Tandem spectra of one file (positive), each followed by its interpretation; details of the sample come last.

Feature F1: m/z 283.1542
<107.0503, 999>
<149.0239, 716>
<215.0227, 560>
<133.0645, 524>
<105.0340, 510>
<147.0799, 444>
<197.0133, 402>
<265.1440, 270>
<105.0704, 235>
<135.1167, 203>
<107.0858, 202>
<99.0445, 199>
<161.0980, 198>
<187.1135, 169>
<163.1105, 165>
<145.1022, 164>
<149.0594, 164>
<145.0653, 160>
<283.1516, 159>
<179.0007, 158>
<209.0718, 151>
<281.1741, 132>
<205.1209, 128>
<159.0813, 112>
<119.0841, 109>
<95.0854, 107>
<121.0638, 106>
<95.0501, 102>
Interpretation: Best ion formula, uncertain: C15H23O5+. tR 237 s.
Peaks:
- 95.0501: C6H7O+ loss of C9H16O4
- 95.0854: C7H11+ loss of C8H12O5
- 99.0445: C5H7O2+ loss of C10H16O3
- 105.0340: C7H5O+ loss of C8H18O4
- 105.0704: C8H9+ loss of C7H14O5
- 107.0503: C7H7O+ loss of C8H16O4
- 107.0858: C8H11+ loss of C7H12O5
- 119.0841: C9H11+ loss of C6H12O5
- 121.0638: C8H9O+ loss of C7H14O4
- 133.0645: C9H9O+ loss of C6H14O4
- 135.1167: C10H15+ loss of C5H8O5
- 145.0653: C10H9O+ loss of C5H14O4
- 145.1022: C11H13+ loss of C4H10O5
- 147.0799: C10H11O+ loss of C5H12O4
- 149.0239: C8H5O3+ loss of C7H18O2
- 149.0594: C9H9O2+ loss of C6H14O3
- 163.1105: C11H15O+ loss of C4H8O4
- 187.1135: C13H15O+ loss of C2H8O4
- 205.1209: C13H17O2+ loss of C2H6O3
- 265.1440: C15H21O4+ loss of H2O
- 283.1516: precursor

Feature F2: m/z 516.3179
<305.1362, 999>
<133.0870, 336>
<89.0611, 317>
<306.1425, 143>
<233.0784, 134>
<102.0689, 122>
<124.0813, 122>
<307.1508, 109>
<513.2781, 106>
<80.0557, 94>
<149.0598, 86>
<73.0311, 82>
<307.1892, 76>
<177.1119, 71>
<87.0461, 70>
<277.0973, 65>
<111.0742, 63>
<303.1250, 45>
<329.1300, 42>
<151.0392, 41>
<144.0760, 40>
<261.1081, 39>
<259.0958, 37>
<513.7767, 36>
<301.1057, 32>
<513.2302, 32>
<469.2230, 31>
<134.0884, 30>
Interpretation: Best ion formula, uncertain: C26H46NO9+. This scan alone may not settle the call. Much of the strong signal is not assigned to this ion. tR 238 s.

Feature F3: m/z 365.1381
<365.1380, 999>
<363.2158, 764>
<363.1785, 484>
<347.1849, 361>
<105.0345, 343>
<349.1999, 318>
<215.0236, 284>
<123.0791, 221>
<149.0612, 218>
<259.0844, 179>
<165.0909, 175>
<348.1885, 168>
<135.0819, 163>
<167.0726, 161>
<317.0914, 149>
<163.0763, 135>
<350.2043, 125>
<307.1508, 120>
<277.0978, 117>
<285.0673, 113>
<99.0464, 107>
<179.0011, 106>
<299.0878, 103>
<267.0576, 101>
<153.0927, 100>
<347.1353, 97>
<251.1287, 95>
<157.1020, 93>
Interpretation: Best ion formula, uncertain: C20H22NaO5+. This scan alone may not settle the call. tR 239 s.

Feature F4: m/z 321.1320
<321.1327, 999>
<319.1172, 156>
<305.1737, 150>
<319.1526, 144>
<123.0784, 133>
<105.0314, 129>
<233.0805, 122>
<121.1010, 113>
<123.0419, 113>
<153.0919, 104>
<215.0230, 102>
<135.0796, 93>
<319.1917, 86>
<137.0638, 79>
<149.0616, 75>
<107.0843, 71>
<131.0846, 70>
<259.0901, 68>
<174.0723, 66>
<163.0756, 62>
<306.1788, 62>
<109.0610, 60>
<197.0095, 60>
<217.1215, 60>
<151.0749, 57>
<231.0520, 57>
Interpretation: Best ion formula, uncertain: C17H21O6+. This scan alone may not settle the call. tR 245 s.

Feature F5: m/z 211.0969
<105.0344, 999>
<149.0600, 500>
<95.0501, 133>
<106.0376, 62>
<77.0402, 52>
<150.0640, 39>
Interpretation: Likely 2-(2-Hydroxyethoxy)ethyl benzoate, O=C(OCCOCCO)c1ccccc1 (C11H14O4, [M+H]+). Class: Benzene and substituted derivatives. tR 246 s.
Candidates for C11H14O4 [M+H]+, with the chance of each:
- 75% 2-(2-Hydroxyethoxy)ethyl benzoate, O=C(OCCOCCO)c1ccccc1
- 25% something else
Peaks:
- 77.0402: C6H5+ phenyl
- 95.0501: C6H7O+ loss of C5H8O3
- 105.0344: C7H5O+ benzoyl
- 149.0600: C9H9O2+ (piece *CCOC(=O)c1ccccc1)

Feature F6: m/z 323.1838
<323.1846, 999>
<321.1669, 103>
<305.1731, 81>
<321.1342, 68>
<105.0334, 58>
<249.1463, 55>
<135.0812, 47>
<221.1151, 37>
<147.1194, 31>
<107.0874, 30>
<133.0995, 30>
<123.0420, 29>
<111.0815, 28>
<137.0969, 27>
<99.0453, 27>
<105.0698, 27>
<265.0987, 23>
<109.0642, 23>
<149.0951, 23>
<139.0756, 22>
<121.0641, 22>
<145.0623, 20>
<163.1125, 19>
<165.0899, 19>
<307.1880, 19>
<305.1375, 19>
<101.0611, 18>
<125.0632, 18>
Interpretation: Best ion formula, uncertain: C18H27O5+. This scan alone may not settle the call. tR 247 s.
Peaks:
- 99.0453: C5H7O2+
- 101.0611: C5H9O2+
- 105.0334: C7H5O+
- 105.0698: C8H9+
- 109.0642: C7H9O+
- 111.0815: C7H11O+
- 121.0641: C8H9O+
- 133.0995: C10H13+ loss of C8H14O5
- 135.0812: C9H11O+ loss of C9H16O4
- 137.0969: C9H13O+ loss of C9H14O4
- 139.0756: C8H11O2+ loss of C10H16O3
- 149.0951: C10H13O+ loss of C8H14O4
- 163.1125: C11H15O+ loss of C7H12O4
- 165.0899: C10H13O2+ loss of C8H14O3
- 221.1151: C13H17O3+ loss of C5H10O2
- 249.1463: C15H21O3+ loss of C3H6O2
- 305.1731: C18H25O4+ loss of H2O
- 323.1846: precursor

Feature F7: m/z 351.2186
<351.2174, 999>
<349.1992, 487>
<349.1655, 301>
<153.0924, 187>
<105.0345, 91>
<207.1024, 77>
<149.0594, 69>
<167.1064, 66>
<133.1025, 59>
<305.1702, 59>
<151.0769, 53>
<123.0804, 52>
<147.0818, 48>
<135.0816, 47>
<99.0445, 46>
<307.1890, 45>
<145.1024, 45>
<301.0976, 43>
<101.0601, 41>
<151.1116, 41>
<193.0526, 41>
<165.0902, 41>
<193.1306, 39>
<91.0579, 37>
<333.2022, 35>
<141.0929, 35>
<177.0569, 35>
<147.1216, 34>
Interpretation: Likely formula C20H30O5 ([M+H]+, ion C20H31O5+). tR 250 s.

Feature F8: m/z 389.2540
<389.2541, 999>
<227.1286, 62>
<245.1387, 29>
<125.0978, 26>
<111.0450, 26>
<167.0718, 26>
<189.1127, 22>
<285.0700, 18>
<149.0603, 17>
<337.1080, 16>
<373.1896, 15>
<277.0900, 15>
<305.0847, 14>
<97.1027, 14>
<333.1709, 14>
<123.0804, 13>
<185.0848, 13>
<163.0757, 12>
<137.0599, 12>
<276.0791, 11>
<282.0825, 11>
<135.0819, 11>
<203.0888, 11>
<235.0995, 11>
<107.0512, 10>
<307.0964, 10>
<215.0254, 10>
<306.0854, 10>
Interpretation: Small ions: 125.0978 C8H13O+, 97.1027 C7H13+. Tentative formulas, best first: C20H37O7+ (60% of fragment height). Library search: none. tR 251 s.

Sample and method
Source: Homo sapiens
Acquired on: maXis
Preparation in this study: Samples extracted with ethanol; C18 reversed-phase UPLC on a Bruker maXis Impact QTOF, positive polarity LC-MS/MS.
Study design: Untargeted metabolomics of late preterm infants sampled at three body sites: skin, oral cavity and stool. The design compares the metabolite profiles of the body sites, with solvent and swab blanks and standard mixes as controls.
Clinical group: healthy late preterm infant
Method: C18 RP-UPLC maXis Impact positive mode
Material: oral cavity swab
